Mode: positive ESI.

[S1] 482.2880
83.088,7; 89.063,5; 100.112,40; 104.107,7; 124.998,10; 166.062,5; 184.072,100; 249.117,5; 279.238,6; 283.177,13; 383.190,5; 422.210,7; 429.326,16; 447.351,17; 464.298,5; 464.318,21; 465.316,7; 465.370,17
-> By mass alone: 104.107 C5H14NO+, 100.112 C6H14N+. RT = 69 s

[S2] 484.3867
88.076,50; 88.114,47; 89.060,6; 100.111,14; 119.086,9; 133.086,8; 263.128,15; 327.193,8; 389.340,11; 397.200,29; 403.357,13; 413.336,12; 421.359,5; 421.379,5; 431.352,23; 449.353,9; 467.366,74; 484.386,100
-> By mass alone: 119.086 C9H11+, 89.060 C4H9O2+, 88.076 C4H10NO+. RT = 69 s

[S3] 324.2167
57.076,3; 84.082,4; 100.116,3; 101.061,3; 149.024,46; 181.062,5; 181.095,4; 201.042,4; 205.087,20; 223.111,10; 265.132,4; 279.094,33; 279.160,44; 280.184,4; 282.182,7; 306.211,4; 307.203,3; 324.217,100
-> Likely Dipentyl phthalate, CCCCCOC(=O)c1ccccc1C(=O)OCCCCC or a close isomer (C18H26O4, [M+NH4]+). RT = 70 s.
Possible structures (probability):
  Dipentyl phthalate, CCCCCOC(=O)c1ccccc1C(=O)OCCCCC as [M+NH4]+, p=38%
  CCCCCC(O)C=CCN(C)CC(O)c1ccc(O)c(O)c1 as [M+H]+, p=8%
  other, p=54%
Peak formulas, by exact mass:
  324.217: precursor
  282.182: C16H26O4+•
  279.160: C16H23O4+
  149.024: C8H5O3+

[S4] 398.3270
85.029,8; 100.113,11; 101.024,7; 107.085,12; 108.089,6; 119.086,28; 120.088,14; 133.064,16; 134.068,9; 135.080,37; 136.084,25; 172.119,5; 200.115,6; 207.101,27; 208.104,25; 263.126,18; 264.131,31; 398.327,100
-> Best ion formula, uncertain: C23H44NO4+. RT = 71 s

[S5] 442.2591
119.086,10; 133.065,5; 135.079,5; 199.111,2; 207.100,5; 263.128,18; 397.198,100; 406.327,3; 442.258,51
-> Best ion formula, uncertain: C26H36NO5+. This ion alone may not settle the call. RT = 71 s

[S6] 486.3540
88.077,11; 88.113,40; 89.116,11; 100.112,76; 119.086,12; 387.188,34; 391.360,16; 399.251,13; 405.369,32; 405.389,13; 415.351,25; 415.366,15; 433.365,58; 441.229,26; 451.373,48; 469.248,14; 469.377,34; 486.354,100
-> By mass alone: 119.086 C9H11+, 100.112 C6H14N+. RT = 71 s

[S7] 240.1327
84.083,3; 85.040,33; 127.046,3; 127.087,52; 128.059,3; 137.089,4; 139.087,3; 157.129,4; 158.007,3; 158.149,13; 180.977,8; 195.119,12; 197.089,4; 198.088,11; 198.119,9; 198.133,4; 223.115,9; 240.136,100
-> By mass alone: 139.087 C7H11N2O+, 127.087 C6H11N2O+, 85.040 C3H5N2O+. RT = 72 s

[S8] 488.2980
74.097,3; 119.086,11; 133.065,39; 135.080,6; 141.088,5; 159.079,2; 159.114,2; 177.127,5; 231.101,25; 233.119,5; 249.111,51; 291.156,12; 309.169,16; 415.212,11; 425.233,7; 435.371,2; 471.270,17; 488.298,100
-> Best ion formula, uncertain: C28H42NO6+. RT = 74 s.
Peak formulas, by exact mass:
  488.298: precursor
  425.233: C26H33O5+
  415.212: C24H31O6+
  309.169: C17H25O5+
  233.119: C17H15N+•
  231.101: C14H15O3+
  177.127: C12H17O+
  135.080: C9H11O+
  133.065: C9H9O+
  119.086: C9H11+

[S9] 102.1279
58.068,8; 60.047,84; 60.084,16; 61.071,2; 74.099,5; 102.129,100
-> Best ion formula, uncertain: C6H16N+. Possibly formed in the source. RT = 75 s

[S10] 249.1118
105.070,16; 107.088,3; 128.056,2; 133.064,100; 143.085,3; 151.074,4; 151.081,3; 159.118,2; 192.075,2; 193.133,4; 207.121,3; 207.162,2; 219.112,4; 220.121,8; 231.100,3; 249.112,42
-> Best ion formula, uncertain: C14H17O4+. A better scan would help confirm this. RT = 75 s.
Peak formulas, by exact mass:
  249.112: precursor
  133.064: C9H9O+
  105.070: C8H9+

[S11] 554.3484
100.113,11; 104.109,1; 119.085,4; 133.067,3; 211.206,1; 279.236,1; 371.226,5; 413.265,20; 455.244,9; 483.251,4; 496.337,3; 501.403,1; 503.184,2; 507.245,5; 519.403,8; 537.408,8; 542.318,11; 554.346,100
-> By mass alone: 119.085 C9H11+, 100.113 C6H14N+. RT = 77 s

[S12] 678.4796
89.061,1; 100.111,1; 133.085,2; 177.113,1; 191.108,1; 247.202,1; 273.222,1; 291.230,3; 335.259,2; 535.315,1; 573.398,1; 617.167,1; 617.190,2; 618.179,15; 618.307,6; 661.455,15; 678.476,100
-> Best ion formula, uncertain: C35H68NO11+. A better scan would help confirm this. RT = 77 s

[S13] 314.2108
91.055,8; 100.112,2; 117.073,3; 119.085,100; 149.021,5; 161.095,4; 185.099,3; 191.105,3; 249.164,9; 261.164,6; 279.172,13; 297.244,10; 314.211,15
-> By mass alone: 119.085 C9H11+, 91.055 C7H7+. Formula candidates: C20H28NO2+ (44% of fragment height). RT = 78 s

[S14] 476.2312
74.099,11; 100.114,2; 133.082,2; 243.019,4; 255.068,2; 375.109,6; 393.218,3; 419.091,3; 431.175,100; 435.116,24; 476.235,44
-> Formula candidates: C26H35KN3O3+ (60% of fragment height). The first would be C26H35N3O3 as [M+K]+. Under C26H35KN3O3+: fragment formulas: 431.175 C24H28KN2O3+, 375.109 C20H20KN2O3+. RT = 78 s

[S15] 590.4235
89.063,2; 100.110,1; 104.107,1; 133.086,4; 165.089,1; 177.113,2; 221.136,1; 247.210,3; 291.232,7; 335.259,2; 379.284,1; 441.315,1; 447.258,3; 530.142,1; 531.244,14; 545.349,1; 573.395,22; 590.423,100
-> Best ion formula, uncertain: C31H60NO9+. A better scan would help confirm this. RT = 79 s

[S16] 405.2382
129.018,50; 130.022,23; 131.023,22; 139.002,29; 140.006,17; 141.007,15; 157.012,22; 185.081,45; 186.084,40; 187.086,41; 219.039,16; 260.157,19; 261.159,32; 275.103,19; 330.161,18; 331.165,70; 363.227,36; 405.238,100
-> Precursor loses C2H2O to 363.227. RT = 81 s

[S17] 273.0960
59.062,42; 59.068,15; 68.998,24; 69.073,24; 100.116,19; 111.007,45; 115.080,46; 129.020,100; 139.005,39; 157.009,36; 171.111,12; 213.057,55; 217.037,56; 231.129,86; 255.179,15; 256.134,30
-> Best ion formula, uncertain: C12H17O7+. A better scan would help confirm this. RT = 83 s

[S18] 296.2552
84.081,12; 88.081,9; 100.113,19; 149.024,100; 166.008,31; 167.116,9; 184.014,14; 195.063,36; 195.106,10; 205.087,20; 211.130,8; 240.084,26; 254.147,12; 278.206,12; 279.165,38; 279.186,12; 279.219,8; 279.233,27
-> By mass alone: 84.081 C5H10N+. RT = 85 s

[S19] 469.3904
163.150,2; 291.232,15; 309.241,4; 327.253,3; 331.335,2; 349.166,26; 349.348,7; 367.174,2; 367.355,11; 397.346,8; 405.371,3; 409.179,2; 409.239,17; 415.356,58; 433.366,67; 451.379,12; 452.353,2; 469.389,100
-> C28H53O5+; most likely C28H52O5 as [M+H]+. No structure assigned. RT = 86 s.
Peak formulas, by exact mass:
  469.389: precursor
  451.379: C28H51O4+
  433.366: C28H49O3+
  415.356: C28H47O2+
  405.371: C27H49O2+
  397.346: C28H45O+
  367.355: C24H47O2+
  349.348: C24H45O+
  309.241: C19H33O3+

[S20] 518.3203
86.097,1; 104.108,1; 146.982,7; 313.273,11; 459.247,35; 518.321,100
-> A weak lead: LPC 16:0, C24H50NO7P, [M+Na]+. RT = 87 s.
Peak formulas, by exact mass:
  518.321: precursor
  459.247: C21H41NaO7P+
  313.273: C19H37O3+
  146.982: C2H5NaO4P+

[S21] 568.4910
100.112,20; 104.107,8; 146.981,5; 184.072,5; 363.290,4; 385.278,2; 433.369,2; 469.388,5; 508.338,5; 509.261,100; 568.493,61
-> By mass alone: 104.107 C5H14NO+, 100.112 C6H14N+. RT = 89 s

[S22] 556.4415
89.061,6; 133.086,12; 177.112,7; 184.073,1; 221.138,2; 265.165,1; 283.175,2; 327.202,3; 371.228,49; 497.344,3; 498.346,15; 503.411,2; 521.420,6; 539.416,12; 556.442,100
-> [M+NH4]+ of C28H58O9; a weak lead is Octaethylene glycol monododecyl ether, CCCCCCCCCCCCOCCOCCOCCOCCOCCOCCOCCOCCO or something close to it. RT = 92 s.
Possible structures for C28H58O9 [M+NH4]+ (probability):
  Octaethylene glycol monododecyl ether, CCCCCCCCCCCCOCCOCCOCCOCCOCCOCCOCCOCCO, p=60%
  CCCCCCCCCCC(C)OCCOCCOCCOCCOCCOCCOCCOCCO (in silico), p=3%
  other, p=37%
Peak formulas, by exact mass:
  556.442: precursor
  539.416: C28H59O9+
  371.228: C16H35O9+
  327.202: C14H31O8+
  177.112: C8H17O4+
  133.086: C6H13O3+
  89.061: C4H9O2+

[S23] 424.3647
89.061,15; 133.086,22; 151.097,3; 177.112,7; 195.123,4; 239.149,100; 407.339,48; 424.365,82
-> Likely Laureth-5, CCCCCCCCCCCCOCCOCCOCCOCCOCCO or a close isomer (C22H46O6, [M+NH4]+). RT = 98 s.
Possible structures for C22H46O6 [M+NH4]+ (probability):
  Laureth-5, CCCCCCCCCCCCOCCOCCOCCOCCOCCO, p=78%
  CCCCCCCCCCC(C)OCCOCCOCCOCCOCCO, p=4%
  other, p=18%
Peak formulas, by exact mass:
  424.365: precursor
  407.339: C22H47O6+
  239.149: C10H23O6+

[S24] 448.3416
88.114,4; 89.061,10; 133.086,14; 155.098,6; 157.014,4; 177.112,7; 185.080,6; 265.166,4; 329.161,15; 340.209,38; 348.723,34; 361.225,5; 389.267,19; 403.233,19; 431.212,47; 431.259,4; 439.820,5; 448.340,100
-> Precursor loses C3H9N to 389.267. By mass alone: 89.061 C4H9O2+. Commonly read as 89.061 (polyethylene glycol unit), though other structures fit. RT = 101 s

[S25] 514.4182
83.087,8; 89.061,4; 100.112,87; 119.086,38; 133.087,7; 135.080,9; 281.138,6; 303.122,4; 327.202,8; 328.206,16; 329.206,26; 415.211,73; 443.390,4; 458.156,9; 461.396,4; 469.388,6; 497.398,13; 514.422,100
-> By mass alone: 133.087 C6H13O3+, 119.086 C9H11+, 100.112 C6H14N+, 89.061 C4H9O2+. RT = 101 s

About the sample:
Organism or sample type: Homo sapiens
Sample: material: plasma; clinical group: scleroderma, high risk, normal pulmonary pressures; method: reversed-phase LC-MS, positive mode, QTOF; treatment: rest
Data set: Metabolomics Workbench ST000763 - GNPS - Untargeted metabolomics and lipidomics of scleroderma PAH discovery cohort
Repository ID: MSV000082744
